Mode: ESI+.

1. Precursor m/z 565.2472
205.042 2
215.143 3 C15H19O+
223.051 17
241.063 3
271.204 5 C19H27O+
279.115 11 C15H20O3P+
297.124 2
321.023 2
335.173 5 C12H33O6P2+
371.054 5
397.060 6 C17H19O7P2+
431.337 2
453.122 20 C21H27O7P2+
509.183 72 C25H35O7P2+
565.248 100 C29H43O7P2+ (precursor)
Interpretation: Tentative composition C29H43O7P2+. Estimated probability 0.58. tR 4.8 min.

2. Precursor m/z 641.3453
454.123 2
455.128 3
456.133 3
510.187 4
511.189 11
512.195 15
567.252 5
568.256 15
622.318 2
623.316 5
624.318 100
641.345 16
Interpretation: Losses from the precursor: NH3 to 624.318. Formula: undetermined. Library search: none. tR 4.8 min.

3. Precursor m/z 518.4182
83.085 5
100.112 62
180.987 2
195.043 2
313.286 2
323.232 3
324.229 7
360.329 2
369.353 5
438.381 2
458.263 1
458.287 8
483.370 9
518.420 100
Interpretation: Small ions: 100.112 C6H14N+, 83.085 C6H11+. Formula: undetermined. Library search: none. tR 5.0 min.

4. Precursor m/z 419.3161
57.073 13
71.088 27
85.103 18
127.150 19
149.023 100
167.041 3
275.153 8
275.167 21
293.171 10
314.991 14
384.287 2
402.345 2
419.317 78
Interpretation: Tentative composition C26H43O4+. The call may need more than this one scan. tR 5.0 min.

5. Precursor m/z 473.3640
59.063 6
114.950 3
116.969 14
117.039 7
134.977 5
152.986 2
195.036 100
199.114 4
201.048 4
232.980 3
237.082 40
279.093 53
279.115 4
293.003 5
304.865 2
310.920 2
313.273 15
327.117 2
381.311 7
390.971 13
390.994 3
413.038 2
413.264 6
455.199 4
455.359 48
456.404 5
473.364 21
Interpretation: The ion is C30H49O4+. Some main peaks are unassigned, so the spectrum may be mixed. tR 5.0 min.

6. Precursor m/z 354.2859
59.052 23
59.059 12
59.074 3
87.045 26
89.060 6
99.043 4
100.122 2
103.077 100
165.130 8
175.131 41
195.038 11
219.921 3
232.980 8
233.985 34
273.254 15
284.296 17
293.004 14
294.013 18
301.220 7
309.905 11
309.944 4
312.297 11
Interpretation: Small ions: 89.060 C4H9O2+, 87.045 C4H7O2+, 59.059 C2H7N2+. Formula: undetermined. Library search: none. tR 5.0 min.

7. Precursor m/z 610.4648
165.090 28 C10H13O2+
355.072 7
430.016 2
431.386 100 C29H51O2+
593.445 11 C35H61O7+
610.467 40 C35H64NO7+ (precursor)
Interpretation: Tentatively Cc1c(C)c2c(c(C)c1OC1OC(CO)C(O)C(O)C1O)CCC(C)(CCCC(C)CCCC(C)CCCC(C)C)O2 or a related isomer (C35H60O7, [M+NH4]+). Likely class: Prenol lipids. Estimated probability 0.68. tR 5.1 min.
Candidates for C35H60O7 [M+NH4]+, with the chance of each: Cc1c(C)c2c(c(C)c1OC1OC(CO)C(O)C(O)C1O)CCC(C)(CCCC(C)CCCC(C)CCCC(C)C)O2 (0.68); Cc1c(C)c2c(c(C)c1OC1OC(C(O)CO)C(O)C1O)CCC(C)(CCCC(C)CCCC(C)CCCC(C)C)O2 (0.05); none of these (0.27)

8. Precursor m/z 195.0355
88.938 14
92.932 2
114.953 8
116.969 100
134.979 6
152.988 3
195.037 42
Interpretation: Reads as inorganic or metal-containing ion. Estimated probability 0.80. tR 5.1 min.

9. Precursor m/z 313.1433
59.065 3
65.040 7
91.055 78 C7H7+
118.084 8
149.024 100 C8H5O3+
205.086 39 C12H13O3+
277.220 14
295.214 10
313.143 28 C19H21O4+ (precursor)
Interpretation: Likely Benzyl butyl phthalate, CCCCOC(=O)c1ccccc1C(=O)OCc1ccccc1 or a close isomer (C19H20O4, [M+H]+). Likely class: Benzene and substituted derivatives. Estimated probability 0.80. tR 5.1 min.
Candidates for C19H20O4 [M+H]+, with the chance of each: Benzyl butyl phthalate, CCCCOC(=O)c1ccccc1C(=O)OCc1ccccc1 (0.44); none of these (0.56)

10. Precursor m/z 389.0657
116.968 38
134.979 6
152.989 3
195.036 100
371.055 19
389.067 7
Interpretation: Possibly a dimer of the ion at 195.036. Losses from the precursor: H2O to 371.055. Formula: undetermined. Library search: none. tR 5.1 min.

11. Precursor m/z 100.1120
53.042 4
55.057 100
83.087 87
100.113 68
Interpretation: The ion is C6H14N+. tR 5.1 min.

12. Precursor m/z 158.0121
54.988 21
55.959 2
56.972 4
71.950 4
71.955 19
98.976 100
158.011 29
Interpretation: Reads as inorganic or metal-containing ion. Estimated probability 0.80. tR 5.1 min.

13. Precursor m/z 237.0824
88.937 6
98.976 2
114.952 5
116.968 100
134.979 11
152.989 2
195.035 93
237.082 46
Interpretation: Likely calcium adduct ion: CaC8H21O3S+. Estimated probability 0.93. tR 5.2 min.

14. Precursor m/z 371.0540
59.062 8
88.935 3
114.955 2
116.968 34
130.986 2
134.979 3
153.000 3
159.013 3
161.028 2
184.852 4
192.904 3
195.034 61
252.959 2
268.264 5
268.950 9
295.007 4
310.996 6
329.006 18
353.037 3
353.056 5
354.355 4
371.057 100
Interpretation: Reads as metal adduct ion. Estimated probability 0.78. tR 5.2 min.

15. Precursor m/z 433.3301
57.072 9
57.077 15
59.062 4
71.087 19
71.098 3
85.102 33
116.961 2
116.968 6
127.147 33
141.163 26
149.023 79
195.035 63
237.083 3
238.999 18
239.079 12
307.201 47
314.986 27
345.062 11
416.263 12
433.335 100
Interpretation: The ion is C27H45O4+. This scan alone may not settle the call. tR 5.2 min.

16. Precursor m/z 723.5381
146.981 1
500.484 1
540.476 28
664.465 38 C36H68NNaO6P+
723.540 100 C39H77N2NaO6P+ (precursor)
Interpretation: A weak lead: SM 34:2;O2, C39H77N2O6P, [M+Na]+. Estimated probability 0.55. tR 5.4 min.

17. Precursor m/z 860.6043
184.074 2
262.254 17 C18H32N+
264.269 5 C18H34N+
280.264 2
488.483 2
500.481 12 C34H62NO+
518.494 78 C34H64NO2+
536.504 13 C34H66NO3+
680.549 4 C40H74NO7+
775.488 3
798.474 4
800.525 11 C43H76O13+•
802.506 2
802.539 5
842.600 85 C46H84NO12+
860.611 100 C46H86NO13+ (precursor)
Interpretation: A weak lead: Hex2Cer 34:2;O2, C46H85NO13, [M+H]+. Estimated probability 0.82. tR 5.5 min.

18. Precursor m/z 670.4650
119.086 25 C9H11+
385.295 3
519.374 5
653.439 100 C40H61O7+
670.467 37 C40H64NO7+ (precursor)
Interpretation: Ion C40H64NO7+, likely [M+NH4]+ of C40H60O7; structure open. Estimated probability 0.79. tR 5.5 min.
Candidates for C40H60O7 [M+NH4]+, with the chance of each: CCCCCCCCCCCCCCCCCC(=O)OCC(O)C1OC(c2ccc(C)cc2)OC2COC(c3ccc(C)cc3)OC21 (0.30); CCCCCCCCCCCCCCCCCC(=O)OCC(O)C1OC(c2ccc(C)c(C)c2)OC2COC(c3ccccc3)OC21 (in silico) (0.03); CCCCCCCCCCCCCCCC(=O)OCC(O)C1OC(c2ccc(CC)cc2)OC2COC(c3ccc(CC)cc3)OC21 (in silico) (0.03); none of these (0.64)

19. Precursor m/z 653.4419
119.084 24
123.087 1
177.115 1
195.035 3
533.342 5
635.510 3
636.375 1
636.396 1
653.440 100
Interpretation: Tentative composition C40H61O7+. Another ion of the same compound would help confirm this. tR 5.5 min.

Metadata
Organism: Homo sapiens
Run details: method: positive mode QTOF; material: fasted plasma; clinical group: healthy control
Study: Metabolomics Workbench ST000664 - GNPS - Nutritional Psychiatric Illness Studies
